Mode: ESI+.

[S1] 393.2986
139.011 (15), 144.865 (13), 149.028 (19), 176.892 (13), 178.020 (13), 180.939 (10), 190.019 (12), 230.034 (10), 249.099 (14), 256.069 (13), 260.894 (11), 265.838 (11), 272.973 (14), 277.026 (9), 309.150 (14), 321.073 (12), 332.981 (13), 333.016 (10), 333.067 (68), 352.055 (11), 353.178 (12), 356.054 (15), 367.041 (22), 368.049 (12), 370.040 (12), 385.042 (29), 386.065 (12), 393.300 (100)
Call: Tentative composition C22H42NaO4+. This ion alone may not settle the call. Much of the strong signal is not assigned to this ion. Eluted at 297 s.

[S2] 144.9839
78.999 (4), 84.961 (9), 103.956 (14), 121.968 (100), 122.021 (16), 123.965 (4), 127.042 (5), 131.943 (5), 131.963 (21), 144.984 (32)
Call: Reads as chromium adduct ion (CrC2H7NO3+). This scan alone may not settle the call. Eluted at 276 s.

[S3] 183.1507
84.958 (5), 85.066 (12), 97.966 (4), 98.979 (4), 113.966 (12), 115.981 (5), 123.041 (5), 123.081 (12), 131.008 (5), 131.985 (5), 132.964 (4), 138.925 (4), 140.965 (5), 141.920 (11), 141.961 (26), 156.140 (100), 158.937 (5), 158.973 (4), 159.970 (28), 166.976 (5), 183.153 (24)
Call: Mass differences fit HCN to 156.140. No formula scored well. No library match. Eluted at 286 s.

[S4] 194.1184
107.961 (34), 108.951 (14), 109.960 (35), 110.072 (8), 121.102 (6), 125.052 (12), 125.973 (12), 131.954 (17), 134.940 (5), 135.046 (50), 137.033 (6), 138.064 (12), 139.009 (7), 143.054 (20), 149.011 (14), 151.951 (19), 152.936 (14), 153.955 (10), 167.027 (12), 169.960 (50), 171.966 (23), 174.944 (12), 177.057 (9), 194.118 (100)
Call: Mass differences fit C3H9N to 135.046. Tentative composition C11H16NO2+. This scan alone may not settle the call. Much of the strong signal is not assigned to this ion. Eluted at 292 s.

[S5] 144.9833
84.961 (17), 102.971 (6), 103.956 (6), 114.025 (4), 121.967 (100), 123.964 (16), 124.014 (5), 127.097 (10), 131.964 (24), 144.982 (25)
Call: Reads as inorganic or metal-containing ion. Eluted at 305 s.

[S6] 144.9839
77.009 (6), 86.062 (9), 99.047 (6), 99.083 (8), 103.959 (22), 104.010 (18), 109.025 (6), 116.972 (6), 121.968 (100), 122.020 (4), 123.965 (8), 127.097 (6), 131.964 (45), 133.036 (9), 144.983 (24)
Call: Reads as chromium adduct ion (CrC2H7NO3+). This scan alone may not settle the call. Eluted at 272 s.

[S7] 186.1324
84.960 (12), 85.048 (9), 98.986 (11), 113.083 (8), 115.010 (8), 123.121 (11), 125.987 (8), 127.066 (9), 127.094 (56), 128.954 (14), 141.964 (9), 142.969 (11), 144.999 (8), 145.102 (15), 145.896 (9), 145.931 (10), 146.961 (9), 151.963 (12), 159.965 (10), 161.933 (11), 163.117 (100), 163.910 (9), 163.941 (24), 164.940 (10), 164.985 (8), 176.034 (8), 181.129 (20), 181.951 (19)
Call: No formula scored well. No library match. Eluted at 282 s.

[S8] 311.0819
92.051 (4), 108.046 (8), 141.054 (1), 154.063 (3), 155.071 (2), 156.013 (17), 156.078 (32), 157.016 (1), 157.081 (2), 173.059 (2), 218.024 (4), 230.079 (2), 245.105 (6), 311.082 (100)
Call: Assigned ions: 245.105 C12H13N4O2+, 156.078 C6H10N3O2+, 156.013 C6H6NO2S+, 108.046 C6H6NO+. [M+H]+ of C12H14N4O4S, probably Sulfadimethoxine, COc1cc(NS(=O)(=O)c2ccc(N)cc2)nc(OC)n1. Likely class: Benzene and substituted derivatives. Eluted at 299 s.
Possible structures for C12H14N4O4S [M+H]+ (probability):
  Sulfadimethoxine, COc1cc(NS(=O)(=O)c2ccc(N)cc2)nc(OC)n1: 0.79
  sulphamoprine, COc1cc(OC)nc(NS(=O)(=O)c2ccc(N)cc2)n1: 0.09
  Sulfadoxine, COc1ncnc(NS(=O)(=O)c2ccc(N)cc2)c1OC: 0.05
  other: 0.07

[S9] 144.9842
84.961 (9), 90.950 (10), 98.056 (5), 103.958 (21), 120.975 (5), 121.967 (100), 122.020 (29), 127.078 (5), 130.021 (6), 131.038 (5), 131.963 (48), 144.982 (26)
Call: Reads as chromium adduct ion (CrC2H7NO3+). Eluted at 273 s.

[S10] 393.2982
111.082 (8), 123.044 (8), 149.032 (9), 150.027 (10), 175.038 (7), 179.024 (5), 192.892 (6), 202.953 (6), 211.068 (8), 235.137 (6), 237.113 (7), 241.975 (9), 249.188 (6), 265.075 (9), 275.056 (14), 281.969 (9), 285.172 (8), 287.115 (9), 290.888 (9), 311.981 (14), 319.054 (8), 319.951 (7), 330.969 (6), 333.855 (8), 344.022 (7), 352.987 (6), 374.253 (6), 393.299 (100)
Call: Tentative composition C22H42NaO4+. This ion alone may not settle the call. Eluted at 287 s.

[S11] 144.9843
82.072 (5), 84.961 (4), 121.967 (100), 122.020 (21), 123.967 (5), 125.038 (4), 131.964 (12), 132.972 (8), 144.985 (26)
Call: Reads as inorganic or metal-containing ion. This scan alone may not settle the call. Eluted at 270 s.

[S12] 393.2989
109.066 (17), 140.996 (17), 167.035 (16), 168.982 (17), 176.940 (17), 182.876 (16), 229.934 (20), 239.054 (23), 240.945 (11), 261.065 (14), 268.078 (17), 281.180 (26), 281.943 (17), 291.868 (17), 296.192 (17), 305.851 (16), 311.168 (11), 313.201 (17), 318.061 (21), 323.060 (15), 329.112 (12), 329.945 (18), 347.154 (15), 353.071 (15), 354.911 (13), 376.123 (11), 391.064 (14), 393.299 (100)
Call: Tentative composition C22H42NaO4+. This ion alone may not settle the call. Much of the strong signal is not assigned to this ion. Eluted at 296 s.

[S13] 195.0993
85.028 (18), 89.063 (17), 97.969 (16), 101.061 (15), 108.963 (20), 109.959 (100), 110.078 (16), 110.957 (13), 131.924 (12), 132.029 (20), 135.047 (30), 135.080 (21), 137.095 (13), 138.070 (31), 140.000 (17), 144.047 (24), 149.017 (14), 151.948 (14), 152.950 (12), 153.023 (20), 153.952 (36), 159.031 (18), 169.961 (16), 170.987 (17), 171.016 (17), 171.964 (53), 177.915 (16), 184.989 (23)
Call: Mass differences fit C2H4O2 to 135.080. Tentative composition C9H16NaO3+. This scan alone may not settle the call. Much of the strong signal is not assigned to this ion. Eluted at 271 s.

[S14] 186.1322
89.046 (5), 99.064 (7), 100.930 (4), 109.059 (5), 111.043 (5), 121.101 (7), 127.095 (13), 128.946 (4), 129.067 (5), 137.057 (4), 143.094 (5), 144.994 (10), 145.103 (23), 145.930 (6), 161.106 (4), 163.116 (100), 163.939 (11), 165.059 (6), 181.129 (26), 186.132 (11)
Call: No formula scored well. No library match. Eluted at 297 s.

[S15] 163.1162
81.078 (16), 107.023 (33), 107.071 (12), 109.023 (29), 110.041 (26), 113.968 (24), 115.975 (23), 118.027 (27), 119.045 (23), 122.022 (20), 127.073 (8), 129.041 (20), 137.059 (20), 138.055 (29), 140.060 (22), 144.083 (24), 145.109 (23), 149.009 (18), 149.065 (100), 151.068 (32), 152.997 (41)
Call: No formula scored well. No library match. Eluted at 293 s.

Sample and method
Acquired on: maXis 4G
Run details: run type: blank
Title: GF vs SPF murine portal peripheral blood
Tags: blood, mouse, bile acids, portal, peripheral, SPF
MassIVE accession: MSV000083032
